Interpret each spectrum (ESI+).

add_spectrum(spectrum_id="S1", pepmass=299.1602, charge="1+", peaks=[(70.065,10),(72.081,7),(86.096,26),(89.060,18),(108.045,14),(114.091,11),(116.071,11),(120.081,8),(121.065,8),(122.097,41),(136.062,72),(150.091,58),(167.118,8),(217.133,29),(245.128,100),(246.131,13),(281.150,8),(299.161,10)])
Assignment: Tentative composition C14H23N2O5+. Confidence 0.53. Retention 1.1 min.
Annotated peaks: 70.065: C4H8N+; 72.081: C4H10N+; 86.096: C5H12N+; 89.060: C4H9O2+; 108.045: C6H6NO+ loss of C8H17NO4; 114.091: C6H12NO+ loss of C8H11NO4; 116.071: C5H10NO2+ loss of C9H13NO3; 120.081: C8H10N+ loss of C6H13NO5; 121.065: C8H9O+ loss of C6H14N2O4; 122.097: C8H12N+ loss of C6H11NO5; 150.091: C9H12NO+ loss of C5H11NO4; 167.118: C9H15N2O+ loss of C5H8O4; 217.133: C13H17N2O+ loss of CH6O4; 245.128: C14H17N2O2+ loss of 3 H2O; 281.150: C14H21N2O4+ loss of H2O; 299.161: precursor

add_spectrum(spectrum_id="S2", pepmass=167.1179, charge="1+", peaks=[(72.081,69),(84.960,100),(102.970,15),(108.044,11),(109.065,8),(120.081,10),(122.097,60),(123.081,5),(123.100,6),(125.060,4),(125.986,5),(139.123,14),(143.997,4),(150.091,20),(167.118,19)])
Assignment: Tentative composition C9H15N2O+. Confidence 0.82. Retention 0.9 min.
Annotated peaks: 72.081: C4H10N+ loss of C5H5NO; 108.044: C6H6NO+ loss of C3H9N; 109.065: C7H9O+ loss of C2H6N2; 120.081: C8H10N+ loss of CH5NO; 122.097: C8H12N+ loss of CH3NO; 123.081: C8H11O+ loss of CH4N2; 139.123: C8H15N2+ loss of CO; 150.091: C9H12NO+ loss of NH3; 167.118: precursor
Chance of each structure for C9H14N2O [M+H]+: NCCCCn1cccc1C=O (in silico), p=0.15; something else, p=0.85

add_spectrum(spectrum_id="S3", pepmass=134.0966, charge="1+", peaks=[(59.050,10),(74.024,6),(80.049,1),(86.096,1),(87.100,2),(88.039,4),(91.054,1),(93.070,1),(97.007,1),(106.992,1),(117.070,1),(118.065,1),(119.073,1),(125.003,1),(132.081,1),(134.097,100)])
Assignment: Tentative composition C9H12N+. This ion alone may not settle the call. Retention 0.5 min.

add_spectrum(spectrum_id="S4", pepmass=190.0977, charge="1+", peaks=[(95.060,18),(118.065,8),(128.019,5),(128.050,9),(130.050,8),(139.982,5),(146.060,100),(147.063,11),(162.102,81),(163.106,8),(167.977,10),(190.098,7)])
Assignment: Losses from the precursor: CO to 162.102. Ranked ion formulas (unconfirmed): C10H12N3O+ (59% of fragment height). The first would be C10H11N3O as [M+H]+. If C10H12N3O+: peaks explained: 162.102 C9H12N3+, 146.060 C9H8NO+, 128.050 C9H6N+, 118.065 C8H8N+, 95.060 C5H7N2+. Retention 0.9 min.

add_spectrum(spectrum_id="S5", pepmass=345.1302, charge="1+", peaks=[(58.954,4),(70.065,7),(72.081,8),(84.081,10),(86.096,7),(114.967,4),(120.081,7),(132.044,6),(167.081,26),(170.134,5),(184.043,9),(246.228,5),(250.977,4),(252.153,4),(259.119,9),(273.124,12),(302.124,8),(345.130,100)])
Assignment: Losses from the precursor: HNCO to 302.124. Small ions: 167.081 C8H11N2O2+, 120.081 C8H10N+, 86.096 C5H12N+, 84.081 C5H10N+, 72.081 C4H10N+, 70.065 C4H8N+. Commonly read as 120.081 (phenylalanine immonium), 86.096 (leucine or isoleucine immonium), 84.081 (lysine or pipecolate immonium), though other structures fit. Ranked ion formulas (unconfirmed): C15H17N6O4+ (66% of fragment height). Retention 1.1 min.

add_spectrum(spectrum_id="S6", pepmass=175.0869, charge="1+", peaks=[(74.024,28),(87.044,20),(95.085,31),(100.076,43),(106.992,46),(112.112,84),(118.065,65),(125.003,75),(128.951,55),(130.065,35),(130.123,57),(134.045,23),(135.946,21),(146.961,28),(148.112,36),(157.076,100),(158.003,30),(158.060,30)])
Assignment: C10H11N2O+; most likely C10H10N2O as [M+H]+. No structure assigned. Much of the strong signal is not assigned to this ion. Retention 0.9 min.

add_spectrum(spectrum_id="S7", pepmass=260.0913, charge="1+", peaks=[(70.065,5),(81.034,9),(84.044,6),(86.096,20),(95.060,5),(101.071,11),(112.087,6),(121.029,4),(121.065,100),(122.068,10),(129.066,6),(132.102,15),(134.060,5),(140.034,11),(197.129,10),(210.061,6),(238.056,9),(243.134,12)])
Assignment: C14H14NO4+; most likely C14H13NO4 as [M+H]+. No structure assigned. Confidence 0.72. Retention 0.7 min.
Annotated peaks: 70.065: C4H8N+ loss of C10H6O4; 81.034: C5H5O+ loss of C9H9NO3; 84.044: C4H6NO+ loss of C10H8O3; 121.029: C7H5O2+ loss of C7H9NO2; 121.065: C8H9O+ loss of C6H5NO3; 134.060: C8H8NO+ loss of C6H6O3; 140.034: C6H6NO3+ loss of C8H8O

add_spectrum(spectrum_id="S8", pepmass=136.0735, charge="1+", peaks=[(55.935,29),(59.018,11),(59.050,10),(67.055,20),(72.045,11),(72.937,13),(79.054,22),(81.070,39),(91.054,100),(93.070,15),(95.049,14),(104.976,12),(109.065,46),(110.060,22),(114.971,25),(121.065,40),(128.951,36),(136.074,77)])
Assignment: Tentative composition C6H11NNaO+. This ion alone may not settle the call. Retention 1.0 min.

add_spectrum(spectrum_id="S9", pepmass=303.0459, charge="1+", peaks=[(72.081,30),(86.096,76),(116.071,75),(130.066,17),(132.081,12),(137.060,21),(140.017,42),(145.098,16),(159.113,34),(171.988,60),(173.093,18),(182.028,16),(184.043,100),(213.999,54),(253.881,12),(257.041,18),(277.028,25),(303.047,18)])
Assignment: Losses from the precursor: CH2O2 to 257.041. Small ions: 130.066 C9H8N+, 86.096 C5H12N+, 72.081 C4H10N+. Commonly read as 130.066 (indole methylene), 86.096 (leucine or isoleucine immonium), though other structures fit. Ranked ion formulas (unconfirmed): C11H15N2O4S2+ (92% of fragment height). Retention 1.0 min.

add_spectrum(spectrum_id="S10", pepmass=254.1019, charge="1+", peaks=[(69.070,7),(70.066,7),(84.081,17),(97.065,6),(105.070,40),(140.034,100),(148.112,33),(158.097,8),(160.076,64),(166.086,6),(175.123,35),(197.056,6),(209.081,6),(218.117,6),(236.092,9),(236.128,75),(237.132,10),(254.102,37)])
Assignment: Tentative composition C12H16NO5+. Confidence 0.87. Retention 0.9 min.
Annotated peaks: 69.070: C5H9+ loss of C7H7NO5; 70.066: C4H8N+ loss of C8H8O5; 84.081: C5H10N+ loss of C7H6O5; 97.065: C6H9O+ loss of C6H7NO4; 105.070: C8H9+ loss of C4H7NO5; 140.034: C6H6NO3+ loss of C6H10O2; 148.112: C10H14N+ loss of C2H2O5; 158.097: C11H12N+ loss of CH4O5; 160.076: C10H10NO+ loss of C2H6O4; 166.086: C9H12NO2+ loss of C3H4O3; 209.081: C11H13O4+ loss of CH3NO; 236.092: C12H14NO4+ loss of H2O; 254.102: precursor

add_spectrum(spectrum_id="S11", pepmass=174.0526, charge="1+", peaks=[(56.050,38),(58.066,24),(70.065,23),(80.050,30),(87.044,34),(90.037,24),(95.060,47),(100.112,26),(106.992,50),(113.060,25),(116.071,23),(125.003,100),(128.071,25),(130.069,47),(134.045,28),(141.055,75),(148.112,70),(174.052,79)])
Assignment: Ion formula C8H9NNaO2+; adduct and structure open. This ion alone may not settle the call. Retention 0.8 min.

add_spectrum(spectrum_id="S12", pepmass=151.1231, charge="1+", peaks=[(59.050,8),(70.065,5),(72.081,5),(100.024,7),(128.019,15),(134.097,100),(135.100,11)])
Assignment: Tentative composition C9H15N2+. This spectrum alone may not be enough to confirm it. Confidence 0.82. Retention 0.5 min.
Annotated peaks: 70.065: C4H8N+ loss of C5H7N; 72.081: C4H10N+ loss of C5H5N; 134.097: C9H12N+ loss of NH3

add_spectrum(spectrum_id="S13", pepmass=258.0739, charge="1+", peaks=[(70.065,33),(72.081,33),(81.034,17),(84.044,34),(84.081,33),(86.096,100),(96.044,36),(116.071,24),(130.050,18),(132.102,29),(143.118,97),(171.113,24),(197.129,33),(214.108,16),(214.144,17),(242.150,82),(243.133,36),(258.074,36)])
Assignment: Tentative composition C12H13NNaO4+. This ion alone may not settle the call. Retention 0.6 min.

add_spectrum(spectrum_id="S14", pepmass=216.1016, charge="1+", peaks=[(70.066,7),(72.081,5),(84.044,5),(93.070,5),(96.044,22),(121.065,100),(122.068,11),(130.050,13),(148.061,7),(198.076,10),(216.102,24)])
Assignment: Tentative composition C13H14NO2+. Confidence 0.62. Retention 0.8 min.
Annotated peaks: 70.066: C4H8N+ loss of C9H6O2; 84.044: C4H6NO+ loss of C9H8O; 93.070: C7H9+ loss of C6H5NO2; 96.044: C5H6NO+ loss of C8H8O; 121.065: C8H9O+ loss of C5H5NO; 216.102: precursor

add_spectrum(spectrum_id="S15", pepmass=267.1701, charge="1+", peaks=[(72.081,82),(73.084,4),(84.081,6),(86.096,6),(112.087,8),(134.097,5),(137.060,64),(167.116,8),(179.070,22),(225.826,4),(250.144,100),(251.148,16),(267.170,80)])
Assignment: Likely COc1cc(CCC(=O)NCCCCN)ccc1O (C14H22N2O3, [M+H]+). Class: Phenols. Confidence 0.75. Retention 0.9 min.
Annotated peaks: 72.081: C4H10N+ loss of C10H13NO3; 84.081: C5H10N+ loss of C9H13NO3; 86.096: C5H12N+ loss of C9H11NO3; 134.097: C9H12N+ loss of C5H11NO3; 137.060: C8H9O2+ loss of C6H14N2O; 179.070: C10H11O3+ loss of C4H12N2; 250.144: C14H20NO3+ loss of NH3; 267.170: precursor
Chance of each structure for C14H22N2O3 [M+H]+: COc1cc(CCC(=O)NCCCCN)ccc1O, p=0.75; something else, p=0.25

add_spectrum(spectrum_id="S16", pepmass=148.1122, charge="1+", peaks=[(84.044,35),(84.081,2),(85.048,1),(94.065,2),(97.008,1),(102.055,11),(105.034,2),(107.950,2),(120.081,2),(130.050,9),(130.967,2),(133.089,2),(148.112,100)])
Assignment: Tentative composition C10H14N+. This spectrum alone may not be enough to confirm it. Retention 0.7 min.

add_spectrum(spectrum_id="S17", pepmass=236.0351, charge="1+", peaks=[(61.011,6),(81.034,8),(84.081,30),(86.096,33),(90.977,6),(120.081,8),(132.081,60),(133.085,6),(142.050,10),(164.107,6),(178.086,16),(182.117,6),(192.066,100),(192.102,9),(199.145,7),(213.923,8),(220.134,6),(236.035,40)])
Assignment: Tentative composition C9H11NNaO3S+. This ion alone may not settle the call. Much of the strong signal is not assigned to this ion. Retention 1.0 min.

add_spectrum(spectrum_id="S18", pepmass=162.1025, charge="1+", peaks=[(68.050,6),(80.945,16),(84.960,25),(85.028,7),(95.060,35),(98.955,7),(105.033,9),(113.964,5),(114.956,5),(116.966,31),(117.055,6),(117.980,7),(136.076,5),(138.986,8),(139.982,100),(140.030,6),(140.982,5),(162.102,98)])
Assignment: Tentative composition C9H12N3+. This spectrum alone may not be enough to confirm it. Much of the strong signal is not assigned to this ion. Retention 0.9 min.

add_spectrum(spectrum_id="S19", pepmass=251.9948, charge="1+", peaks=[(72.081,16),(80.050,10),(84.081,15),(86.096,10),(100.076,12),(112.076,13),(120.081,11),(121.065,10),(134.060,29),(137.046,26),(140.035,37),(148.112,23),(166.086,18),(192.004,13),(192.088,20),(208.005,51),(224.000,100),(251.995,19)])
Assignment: Losses from the precursor: CO to 224.000, CO2 to 208.005. Retention 0.8 min.

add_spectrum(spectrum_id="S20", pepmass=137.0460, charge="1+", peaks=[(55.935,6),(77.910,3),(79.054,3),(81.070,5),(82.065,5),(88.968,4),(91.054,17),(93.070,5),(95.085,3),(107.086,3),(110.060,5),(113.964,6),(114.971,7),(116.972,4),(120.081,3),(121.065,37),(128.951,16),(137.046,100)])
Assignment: Tentative composition C5H5N4O+. Retention 0.9 min.

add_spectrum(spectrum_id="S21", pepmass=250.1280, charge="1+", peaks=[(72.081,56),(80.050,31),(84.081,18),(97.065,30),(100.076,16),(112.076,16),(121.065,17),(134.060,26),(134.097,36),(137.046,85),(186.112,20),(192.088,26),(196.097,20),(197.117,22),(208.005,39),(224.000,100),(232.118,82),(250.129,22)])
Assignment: Losses from the precursor: H2O to 232.118, 3 H2O to 196.097, CH2O2 + H2O to 186.112. Small ions: 134.097 C9H12N+, 121.065 C8H9O+, 112.076 C6H10NO+, 100.076 C5H10NO+, 97.065 C6H9O+, 84.081 C5H10N+, 80.050 C5H6N+, 72.081 C4H10N+. Commonly read as 84.081 (lysine or pipecolate immonium), though other structures fit. Retention 0.8 min.

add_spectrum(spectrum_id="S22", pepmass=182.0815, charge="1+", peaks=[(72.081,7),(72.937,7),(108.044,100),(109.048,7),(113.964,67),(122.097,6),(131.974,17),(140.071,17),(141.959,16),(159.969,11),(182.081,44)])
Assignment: Tentatively N-(4-hydroxy-3-methoxyphenyl)acetamide, COc1cc(NC(C)=O)ccc1O or a related isomer (C9H11NO3, [M+H]+). Confidence 0.51. Retention 1.1 min.
Annotated peaks: 108.044: C6H6NO+ loss of C3H6O2; 140.071: C7H10NO2+ loss of C2H2O; 182.081: precursor
Chance of each structure for C9H11NO3 [M+H]+: N-(4-hydroxy-3-methoxyphenyl)acetamide, COc1cc(NC(C)=O)ccc1O, p=0.30; something else, p=0.70

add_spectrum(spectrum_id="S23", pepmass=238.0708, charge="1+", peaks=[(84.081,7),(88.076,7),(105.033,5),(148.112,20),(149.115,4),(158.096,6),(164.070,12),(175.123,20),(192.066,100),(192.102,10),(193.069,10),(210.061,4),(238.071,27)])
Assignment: C11H12NO5+; most likely C11H11NO5 as [M+H]+. No structure assigned. Confidence 0.88. Retention 0.7 min.
Annotated peaks: 105.033: C7H5O+ loss of C4H7NO4; 164.070: C9H10NO2+ loss of C2H2O3; 192.066: C10H10NO3+ loss of CH2O2; 238.071: precursor

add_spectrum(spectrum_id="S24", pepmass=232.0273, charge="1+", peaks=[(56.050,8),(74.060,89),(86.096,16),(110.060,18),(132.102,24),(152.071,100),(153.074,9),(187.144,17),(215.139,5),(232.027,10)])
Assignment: Likely Paracetamol sulfate, CC(=O)Nc1ccc(OS(=O)(=O)O)cc1 (C8H9NO5S, [M+H]+). Retention 0.6 min.

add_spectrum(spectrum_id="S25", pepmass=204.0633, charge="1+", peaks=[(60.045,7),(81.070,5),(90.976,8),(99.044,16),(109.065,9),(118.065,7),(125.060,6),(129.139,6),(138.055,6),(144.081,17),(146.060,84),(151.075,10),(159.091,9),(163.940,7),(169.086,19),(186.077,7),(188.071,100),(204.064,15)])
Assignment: Tentative composition C9H11NNaO3+. This ion alone may not settle the call. Much of the strong signal is not assigned to this ion. Retention 1.2 min.

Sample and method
Organism: Homo sapiens
Mass spectrometer: Q Exactive
Material: stool
Method: positive mode, Q Exactive
Clinical group: schizophrenia
Dataset: Schizophrenia and aging study
MassIVE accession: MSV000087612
